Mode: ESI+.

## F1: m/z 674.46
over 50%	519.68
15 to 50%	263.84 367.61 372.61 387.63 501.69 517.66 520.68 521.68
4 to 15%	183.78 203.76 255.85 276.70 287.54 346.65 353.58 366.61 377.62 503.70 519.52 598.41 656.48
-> Best ion formula, uncertain: C39H64NO8+. This spectrum alone may not be enough to confirm it. It comes off at 7.5 min.

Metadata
Source given for the study: Bryozoans and Tunicates
Acquired on: maXis
Study design: Benthic interaction samples (mostly bryozoans and tunicates) were collected from ARMS plates in Moorea.
Preparation in this study: Extracted with ethyl acetate and methanol; UPLC-MS/MS on a Bruker maXis qTOF.
Method: UPLC-MS/MS qTOF maXis
Extract: ethyl acetate and methanol
Setting: ARMS plates, Moorea, Pacific Ocean
Project: Moorea Interactions 2014 UPLC-MS/MS qTOF Maxis
Tags: Test complete submission
Repository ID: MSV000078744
